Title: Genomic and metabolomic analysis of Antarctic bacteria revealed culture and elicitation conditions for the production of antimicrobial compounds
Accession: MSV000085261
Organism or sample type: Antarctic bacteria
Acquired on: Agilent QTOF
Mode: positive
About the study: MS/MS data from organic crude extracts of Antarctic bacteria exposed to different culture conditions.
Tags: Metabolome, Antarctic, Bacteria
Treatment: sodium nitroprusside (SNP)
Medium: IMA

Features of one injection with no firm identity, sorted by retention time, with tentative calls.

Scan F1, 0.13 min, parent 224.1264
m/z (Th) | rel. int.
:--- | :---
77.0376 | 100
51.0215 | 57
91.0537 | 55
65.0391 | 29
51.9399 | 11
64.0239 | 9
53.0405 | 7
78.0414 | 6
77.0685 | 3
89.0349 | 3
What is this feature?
Ion formula C12H18NO3+; adduct and structure open. This scan alone may not settle the call. Estimated probability 0.94.
Peaks:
- m/z 91.0537 C7H7+
- m/z 77.0376 C6H5+
- m/z 65.0391 C5H5+
- m/z 51.0215 C4H3+

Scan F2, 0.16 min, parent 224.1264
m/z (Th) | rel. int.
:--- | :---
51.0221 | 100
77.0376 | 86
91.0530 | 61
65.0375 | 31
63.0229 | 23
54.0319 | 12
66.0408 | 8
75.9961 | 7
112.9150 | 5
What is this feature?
Ion formula C12H18NO3+; adduct and structure open. This scan alone may not settle the call. Estimated probability 0.95.
Peaks:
- m/z 91.0530 C7H7+
- m/z 77.0376 C6H5+
- m/z 65.0375 C5H5+
- m/z 63.0229 C5H3+
- m/z 51.0221 C4H3+

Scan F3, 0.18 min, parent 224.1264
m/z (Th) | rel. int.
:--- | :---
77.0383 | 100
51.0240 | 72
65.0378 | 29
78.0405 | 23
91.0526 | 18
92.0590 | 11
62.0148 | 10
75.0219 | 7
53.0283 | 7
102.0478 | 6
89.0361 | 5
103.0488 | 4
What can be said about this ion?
Ion formula C12H18NO3+; adduct and structure open. This scan alone may not settle the call. Estimated probability 0.93.
Peaks:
- m/z 91.0526 C7H7+
- m/z 77.0383 C6H5+
- m/z 65.0378 C5H5+
- m/z 51.0240 C4H3+

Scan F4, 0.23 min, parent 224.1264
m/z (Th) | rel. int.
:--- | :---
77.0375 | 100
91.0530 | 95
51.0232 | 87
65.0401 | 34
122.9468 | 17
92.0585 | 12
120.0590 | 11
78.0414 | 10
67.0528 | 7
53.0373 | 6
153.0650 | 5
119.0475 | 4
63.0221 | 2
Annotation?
Ion formula C12H18NO3+; adduct and structure open. This scan alone may not settle the call. Estimated probability 0.98.
Peaks:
- m/z 91.0530 C7H7+
- m/z 77.0375 C6H5+
- m/z 67.0528 C5H7+
- m/z 53.0373 C4H5+
- m/z 51.0232 C4H3+

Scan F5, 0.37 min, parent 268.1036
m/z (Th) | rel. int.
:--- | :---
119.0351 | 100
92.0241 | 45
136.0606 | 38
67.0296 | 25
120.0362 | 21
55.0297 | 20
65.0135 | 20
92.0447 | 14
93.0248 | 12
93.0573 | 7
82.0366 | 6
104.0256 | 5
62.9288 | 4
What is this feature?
[M+H]+ of C10H13N5O4, probably Adenosine, Nc1ncnc2c1ncn2C1OC(CO)C(O)C1O. Likely class: Purine nucleosides. Estimated probability 0.77.
Peaks:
- m/z 92.0241 C4H2N3+
- m/z 67.0296 C3H3N2+
- m/z 65.0135 C3HN2+
- m/z 55.0297 C2H3N2+
Structure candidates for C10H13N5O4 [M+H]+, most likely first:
- 0.77 Adenosine, Nc1ncnc2c1ncn2C1OC(CO)C(O)C1O
- 0.23 something else

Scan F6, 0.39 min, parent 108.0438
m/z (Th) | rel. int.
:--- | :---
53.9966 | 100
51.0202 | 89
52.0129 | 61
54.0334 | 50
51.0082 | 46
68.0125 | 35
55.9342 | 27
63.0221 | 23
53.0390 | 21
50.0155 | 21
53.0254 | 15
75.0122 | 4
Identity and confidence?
Likely formula C6H5NO ([M+H]+, ion C6H6NO+). Estimated probability 0.71.
Peaks:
- m/z 68.0125 C3H2NO+
- m/z 63.0221 C5H3+
- m/z 54.0334 C3H4N+
- m/z 53.9966 C2NO+
- m/z 53.0390 C4H5+

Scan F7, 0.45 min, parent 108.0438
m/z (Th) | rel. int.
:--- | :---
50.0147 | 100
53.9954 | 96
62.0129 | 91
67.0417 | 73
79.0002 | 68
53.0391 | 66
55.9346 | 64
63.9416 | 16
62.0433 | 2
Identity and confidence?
Ion formula C6H6NO+; adduct and structure open. This scan alone may not settle the call. Some main peaks are unassigned, so the spectrum may be mixed.

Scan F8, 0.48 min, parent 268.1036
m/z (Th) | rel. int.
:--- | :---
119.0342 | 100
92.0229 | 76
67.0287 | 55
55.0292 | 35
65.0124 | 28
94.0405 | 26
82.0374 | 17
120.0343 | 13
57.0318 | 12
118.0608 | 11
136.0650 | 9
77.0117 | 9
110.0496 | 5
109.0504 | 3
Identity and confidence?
[M+H]+ of C10H13N5O4, probably Adenosine, Nc1ncnc2c1ncn2C1OC(CO)C(O)C1O. Likely class: Purine nucleosides. Estimated probability 0.79.
Peaks:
- m/z 118.0608 C3H8N3O2+
- m/z 94.0405 C4H4N3+
- m/z 92.0229 C4H2N3+
- m/z 77.0117 C4HN2+
- m/z 67.0287 C3H3N2+
- m/z 65.0124 C3HN2+
- m/z 55.0292 C2H3N2+
Structure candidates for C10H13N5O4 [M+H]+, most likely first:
- 0.79 Adenosine, Nc1ncnc2c1ncn2C1OC(CO)C(O)C1O
- 0.21 something else
